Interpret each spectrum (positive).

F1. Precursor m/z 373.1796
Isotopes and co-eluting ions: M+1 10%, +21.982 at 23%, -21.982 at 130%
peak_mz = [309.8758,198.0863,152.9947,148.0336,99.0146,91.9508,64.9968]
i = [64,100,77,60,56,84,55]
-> The ion is C12H26N6NaO6+. This ion alone may not settle the call. Much of the strong signal is not assigned to this ion. Retention time: 12.8 min. Energy setting: 53.

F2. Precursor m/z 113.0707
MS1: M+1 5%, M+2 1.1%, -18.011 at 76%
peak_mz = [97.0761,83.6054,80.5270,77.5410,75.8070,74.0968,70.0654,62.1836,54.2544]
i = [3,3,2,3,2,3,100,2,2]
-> The ion is C5H9N2O+. Retention time: 12.8 min. Energy setting: 53.
Assigned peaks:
  70.0654 = C4H8N+ (HNCO lost)

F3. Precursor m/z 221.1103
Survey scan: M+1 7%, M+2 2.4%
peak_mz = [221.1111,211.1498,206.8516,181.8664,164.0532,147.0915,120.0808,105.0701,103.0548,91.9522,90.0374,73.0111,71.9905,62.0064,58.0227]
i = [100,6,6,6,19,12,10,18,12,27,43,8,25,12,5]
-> [M+H]+ of C12H16N2S; best candidate, uncertain: Xylazine, Cc1cccc(C)c1NC1=NCCCS1. Likely class: Benzene and substituted derivatives. Retention time: 12.9 min. Energy setting: 53.
Assigned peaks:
  62.0064 = CH4NS+
  71.9905 = C2H2NS+
  73.0111 = C3H5S+
  90.0374 = C3H8NS+
  103.0548 = C8H7+
  105.0701 = C8H9+
  120.0808 = C8H10N+
  147.0915 = C9H11N2+ (C3H6S lost)
  164.0532 = C9H10NS+ (C3H7N lost)
  221.1111 = C12H17N2S+ precursor
Candidates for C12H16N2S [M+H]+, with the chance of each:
  0.62 Xylazine, Cc1cccc(C)c1NC1=NCCCS1
  0.38 none of these

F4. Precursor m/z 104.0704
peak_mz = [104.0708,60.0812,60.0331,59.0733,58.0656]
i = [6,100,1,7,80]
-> Ion C4H10NO2+, likely [M+H]+ of C4H9NO2; structure open. The spectrum may be mixed. Retention time: 12.9 min. Energy setting: 53.
Assigned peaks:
  58.0656 = C3H8N+ (CH2O2 lost)
  60.0812 = C3H10N+ (CO2 lost)
  104.0708 = C4H10NO2+ precursor

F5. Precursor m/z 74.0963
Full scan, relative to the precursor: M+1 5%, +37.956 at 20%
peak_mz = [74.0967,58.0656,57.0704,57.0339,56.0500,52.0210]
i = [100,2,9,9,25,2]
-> Tentative composition C4H12N+. Retention time: 13.0 min. Energy setting: 53.

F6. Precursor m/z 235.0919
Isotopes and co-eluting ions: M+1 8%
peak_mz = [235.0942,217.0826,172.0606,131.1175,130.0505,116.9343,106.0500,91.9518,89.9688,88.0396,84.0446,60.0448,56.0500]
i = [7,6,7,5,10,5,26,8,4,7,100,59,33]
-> [M+H]+ of C8H14N2O6; a weak lead is H-glu-ser-oh, NC(CCC(=O)O)C(=O)NC(CO)C(=O)O or something close to it. Likely class: Carboxylic acids and derivatives. Retention time: 13.0 min. Energy setting: 53.
Assigned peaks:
  56.0500 = C3H6N+
  60.0448 = C2H6NO+
  84.0446 = C4H6NO+
  88.0396 = C3H6NO2+
  106.0500 = C3H8NO3+
  130.0505 = C5H8NO3+
  172.0606 = C7H10NO4+ (CH5NO2 lost)
  217.0826 = C8H13N2O5+ (H2O lost)
  235.0942 = C8H15N2O6+ precursor
Candidates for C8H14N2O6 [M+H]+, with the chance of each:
  0.66 H-glu-ser-oh, NC(CCC(=O)O)C(=O)NC(CO)C(=O)O
  0.03 NC(CCC(=O)NC(CO)C(=O)O)C(=O)O
  0.31 none of these

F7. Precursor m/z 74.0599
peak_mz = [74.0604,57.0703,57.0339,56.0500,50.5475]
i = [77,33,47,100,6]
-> [M+H]+ of C3H7NO; best candidate, uncertain: Aminoacetone, CC(=O)CN. The spectrum may be mixed. Retention time: 13.0 min. Energy setting: 53.
Assigned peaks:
  56.0500 = C3H6N+ (H2O lost)
  57.0339 = C3H5O+ (NH3 lost)
  74.0604 = C3H8NO+ precursor
Candidates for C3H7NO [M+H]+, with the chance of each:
  0.51 Aminoacetone, CC(=O)CN
  0.49 none of these

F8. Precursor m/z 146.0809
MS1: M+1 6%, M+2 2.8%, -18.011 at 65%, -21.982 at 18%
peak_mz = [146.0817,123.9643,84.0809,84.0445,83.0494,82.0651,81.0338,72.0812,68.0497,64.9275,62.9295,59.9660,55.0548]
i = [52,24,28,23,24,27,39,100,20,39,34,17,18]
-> Ion C6H12NO3+, likely [M+H]+ of C6H11NO3; structure open. Retention time: 13.0 min. Energy setting: 53.
Assigned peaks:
  55.0548 = C4H7+ (C2H5NO3 lost)
  68.0497 = C4H6N+ (C2H6O3 lost)
  72.0812 = C4H10N+ (C2H2O3 lost)
  81.0338 = C5H5O+ (CH7NO2 lost)
  82.0651 = C5H8N+ (CH2O2 + H2O lost)
  83.0494 = C5H7O+ (CH5NO2 lost)
  84.0445 = C4H6NO+ (C2H6O2 lost)
  84.0809 = C5H10N+ (CH2O3 lost)
  146.0817 = C6H12NO3+ precursor
Candidates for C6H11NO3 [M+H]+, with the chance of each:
  0.25 3-amino-4-methyl-2-oxopentanoic acid, CC(C)C(N)C(=O)C(=O)O
  0.05 3-amino-2-oxohexanoic acid, CCCC(N)C(=O)C(=O)O
  0.03 6-amino-2-oxohexanoic acid, NCCCCC(=O)C(=O)O
  0.67 none of these

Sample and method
Source: Rattus norvegicus
Acquired on: Thermo Q Exactive Orbitrap
Sample: health: control (group housed); material: serum; dose: 15 mg/kg/day; treatment: fluoxetine; time: 3 weeks treatment; chromatography: HILIC; SeQuant ZIC-HILIC (150 x 2.1mm,5um)
Study: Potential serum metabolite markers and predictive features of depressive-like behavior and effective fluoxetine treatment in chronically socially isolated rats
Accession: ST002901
